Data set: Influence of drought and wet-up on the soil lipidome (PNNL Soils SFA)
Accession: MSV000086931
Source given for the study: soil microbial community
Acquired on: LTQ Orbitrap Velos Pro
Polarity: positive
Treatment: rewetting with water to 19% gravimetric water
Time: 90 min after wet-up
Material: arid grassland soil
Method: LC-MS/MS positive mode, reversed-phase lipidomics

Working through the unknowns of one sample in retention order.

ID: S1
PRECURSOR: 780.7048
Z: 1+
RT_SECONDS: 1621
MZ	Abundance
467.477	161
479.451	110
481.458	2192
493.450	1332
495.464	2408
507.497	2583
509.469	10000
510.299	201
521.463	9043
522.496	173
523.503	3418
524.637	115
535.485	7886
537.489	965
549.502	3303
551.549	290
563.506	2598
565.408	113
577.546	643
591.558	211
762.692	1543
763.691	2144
The ion is C48H94NO6+.

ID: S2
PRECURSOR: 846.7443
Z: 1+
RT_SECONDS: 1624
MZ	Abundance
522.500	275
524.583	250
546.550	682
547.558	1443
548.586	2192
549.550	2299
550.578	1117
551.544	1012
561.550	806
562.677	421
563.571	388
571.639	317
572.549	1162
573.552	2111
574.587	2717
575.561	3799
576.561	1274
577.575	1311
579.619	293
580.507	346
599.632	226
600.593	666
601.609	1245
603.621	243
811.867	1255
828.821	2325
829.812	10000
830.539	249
Best ion formula, uncertain: C53H98NO6+. The selected precursor is its M+2 isotope peak.

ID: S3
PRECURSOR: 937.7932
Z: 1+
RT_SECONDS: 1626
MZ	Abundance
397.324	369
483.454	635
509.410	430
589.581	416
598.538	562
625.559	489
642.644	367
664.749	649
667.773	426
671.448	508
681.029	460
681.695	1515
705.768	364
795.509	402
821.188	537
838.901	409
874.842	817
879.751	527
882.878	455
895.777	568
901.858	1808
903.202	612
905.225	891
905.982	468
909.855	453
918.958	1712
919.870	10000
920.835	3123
Best ion formula, uncertain: C59H105N2O6+. This ion alone may not settle the call.

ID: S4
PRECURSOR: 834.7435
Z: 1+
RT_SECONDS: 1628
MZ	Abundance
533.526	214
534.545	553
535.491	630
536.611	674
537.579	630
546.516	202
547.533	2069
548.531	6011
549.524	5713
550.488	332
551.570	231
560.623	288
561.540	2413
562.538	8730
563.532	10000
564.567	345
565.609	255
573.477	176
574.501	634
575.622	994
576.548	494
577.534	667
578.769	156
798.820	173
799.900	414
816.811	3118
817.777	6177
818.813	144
Best ion formula, uncertain: C52H98NO6+. The selected precursor is its M+2 isotope peak.

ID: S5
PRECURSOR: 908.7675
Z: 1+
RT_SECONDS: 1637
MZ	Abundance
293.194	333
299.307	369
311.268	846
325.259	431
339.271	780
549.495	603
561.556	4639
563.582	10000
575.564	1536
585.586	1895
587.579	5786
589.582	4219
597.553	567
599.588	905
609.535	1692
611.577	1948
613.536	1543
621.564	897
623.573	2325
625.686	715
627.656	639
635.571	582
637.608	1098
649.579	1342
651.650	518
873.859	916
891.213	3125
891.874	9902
Best ion formula, uncertain: C58H102NO6+.

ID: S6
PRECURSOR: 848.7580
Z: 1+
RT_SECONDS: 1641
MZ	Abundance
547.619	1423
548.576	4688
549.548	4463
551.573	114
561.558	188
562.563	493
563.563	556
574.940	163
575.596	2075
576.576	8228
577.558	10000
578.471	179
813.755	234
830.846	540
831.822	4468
Best ion formula, uncertain: C53H100NO6+. The selected precursor is its M+2 isotope peak.

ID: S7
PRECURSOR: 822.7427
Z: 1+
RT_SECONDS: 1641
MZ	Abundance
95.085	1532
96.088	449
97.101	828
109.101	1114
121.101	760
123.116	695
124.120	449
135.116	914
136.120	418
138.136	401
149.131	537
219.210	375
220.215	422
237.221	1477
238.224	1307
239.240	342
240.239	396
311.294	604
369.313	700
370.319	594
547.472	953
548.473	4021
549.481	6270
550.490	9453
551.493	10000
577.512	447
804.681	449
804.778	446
Best ion formula, uncertain: C51H98NO6+. The selected precursor is its M+2 isotope peak.

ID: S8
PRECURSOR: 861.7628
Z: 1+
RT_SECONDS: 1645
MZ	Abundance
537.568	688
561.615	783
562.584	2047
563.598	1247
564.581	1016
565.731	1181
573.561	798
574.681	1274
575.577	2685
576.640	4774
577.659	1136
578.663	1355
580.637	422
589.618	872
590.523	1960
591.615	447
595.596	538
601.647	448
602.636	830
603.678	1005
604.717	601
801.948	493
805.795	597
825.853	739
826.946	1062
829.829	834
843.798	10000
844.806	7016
The ion is C53H101N2O6+. This ion alone may not settle the call.

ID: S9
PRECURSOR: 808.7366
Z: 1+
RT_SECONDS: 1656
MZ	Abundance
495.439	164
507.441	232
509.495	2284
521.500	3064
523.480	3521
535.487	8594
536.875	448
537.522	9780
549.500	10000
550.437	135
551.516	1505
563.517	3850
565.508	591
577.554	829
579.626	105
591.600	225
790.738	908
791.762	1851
Best ion formula, uncertain: C50H98NO6+.

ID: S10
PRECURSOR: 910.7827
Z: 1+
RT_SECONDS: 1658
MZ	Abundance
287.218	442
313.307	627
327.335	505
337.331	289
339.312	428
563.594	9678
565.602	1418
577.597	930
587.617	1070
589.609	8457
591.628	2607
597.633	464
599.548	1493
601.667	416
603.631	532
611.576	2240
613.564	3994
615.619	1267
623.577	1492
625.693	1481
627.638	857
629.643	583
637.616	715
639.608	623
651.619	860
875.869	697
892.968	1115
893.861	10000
Best ion formula, uncertain: C58H104NO6+.

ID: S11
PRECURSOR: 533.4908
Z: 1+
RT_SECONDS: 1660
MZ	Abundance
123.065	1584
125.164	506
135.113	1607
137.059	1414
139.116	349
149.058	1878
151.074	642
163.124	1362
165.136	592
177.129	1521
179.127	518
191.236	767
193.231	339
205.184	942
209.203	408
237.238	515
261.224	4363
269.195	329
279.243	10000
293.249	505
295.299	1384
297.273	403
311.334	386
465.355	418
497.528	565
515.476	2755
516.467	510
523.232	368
Best ion formula, uncertain: C35H65O3+. This scan alone may not settle the call.

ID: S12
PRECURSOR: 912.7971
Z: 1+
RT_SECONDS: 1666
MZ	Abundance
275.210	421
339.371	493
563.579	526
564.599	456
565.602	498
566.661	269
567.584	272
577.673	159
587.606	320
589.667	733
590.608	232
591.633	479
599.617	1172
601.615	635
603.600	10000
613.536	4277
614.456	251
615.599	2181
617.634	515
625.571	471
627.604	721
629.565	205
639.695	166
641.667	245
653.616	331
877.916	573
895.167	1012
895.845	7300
Best ion formula, uncertain: C58H106NO6+.

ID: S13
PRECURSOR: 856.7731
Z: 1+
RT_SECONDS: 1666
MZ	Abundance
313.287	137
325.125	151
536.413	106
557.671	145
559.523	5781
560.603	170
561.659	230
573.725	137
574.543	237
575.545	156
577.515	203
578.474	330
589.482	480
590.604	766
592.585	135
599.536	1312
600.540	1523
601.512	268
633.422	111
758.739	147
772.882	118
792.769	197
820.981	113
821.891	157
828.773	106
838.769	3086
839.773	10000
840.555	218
Ion C55H102NO5+, likely [M+H]+ of C55H101NO5; structure open.
Chance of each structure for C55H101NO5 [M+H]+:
- CCCCCC=CCC=CCCCCCCCC(=O)OCCCCCCCCCCC=CCCCCCCCCCC(=O)NC(CO)C(O)C=CCCCCCCCCCC 0.04
- CCCCCC=CCC=CCCCCCCCC(=O)OCCCCCCCCC=CCCCCCCCCCC(=O)NC(CO)C(O)C=CCCCCCCCCCCCC 0.04
- CCCCCC=CCC=CCCCCCCCC(=O)OCCCCCCCCCCCC=CCCCCCCCCCC(=O)NC(CO)C(O)C=CCCCCCCCCC 0.03
- CCCCCC=CCC=CCCCCCCCC(=O)OCCCCCCCCCCCC=CCCCCCCCC(=O)NC(CO)C(O)C=CCCCCCCCCCCC 0.03
- none of these 0.86
Peaks:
- 839.773 = C55H101NO4+•
- 599.536 = C40H71O3+
- 589.482 = C37H65O5+

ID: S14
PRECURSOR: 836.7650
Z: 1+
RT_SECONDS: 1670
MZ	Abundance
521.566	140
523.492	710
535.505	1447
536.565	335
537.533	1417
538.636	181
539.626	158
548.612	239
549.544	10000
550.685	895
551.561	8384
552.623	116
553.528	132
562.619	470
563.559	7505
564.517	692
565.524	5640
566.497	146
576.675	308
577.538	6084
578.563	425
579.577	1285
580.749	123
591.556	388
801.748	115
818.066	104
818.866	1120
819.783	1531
The ion is C52H102NO6+. This scan alone may not settle the call.

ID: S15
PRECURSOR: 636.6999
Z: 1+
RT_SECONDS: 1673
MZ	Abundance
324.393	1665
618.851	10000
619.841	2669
Best ion formula, uncertain: C43H90NO+.

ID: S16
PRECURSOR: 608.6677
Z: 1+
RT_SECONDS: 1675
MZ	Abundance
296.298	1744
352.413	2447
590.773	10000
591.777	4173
Best ion formula, uncertain: C41H86NO+. This scan alone may not settle the call.

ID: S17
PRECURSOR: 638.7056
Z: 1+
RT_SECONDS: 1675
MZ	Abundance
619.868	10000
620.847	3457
Likely inorganic or metal-containing ion. This scan alone may not settle the call.

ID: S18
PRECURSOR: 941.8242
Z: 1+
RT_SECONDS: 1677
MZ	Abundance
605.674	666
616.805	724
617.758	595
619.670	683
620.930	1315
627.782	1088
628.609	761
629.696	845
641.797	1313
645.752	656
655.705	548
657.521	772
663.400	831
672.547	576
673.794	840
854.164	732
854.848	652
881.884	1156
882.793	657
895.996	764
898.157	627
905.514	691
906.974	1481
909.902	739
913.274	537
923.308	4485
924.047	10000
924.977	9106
Best ion formula, uncertain: C59H109N2O6+. This ion alone may not settle the call.

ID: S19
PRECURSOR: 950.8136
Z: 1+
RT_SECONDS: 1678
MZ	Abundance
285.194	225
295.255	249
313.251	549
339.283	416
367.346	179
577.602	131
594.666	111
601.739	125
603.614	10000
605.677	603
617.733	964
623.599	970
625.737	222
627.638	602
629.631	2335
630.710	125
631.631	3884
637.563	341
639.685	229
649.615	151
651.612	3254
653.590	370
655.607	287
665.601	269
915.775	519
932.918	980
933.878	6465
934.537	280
Best ion formula, uncertain: C61H108NO6+.
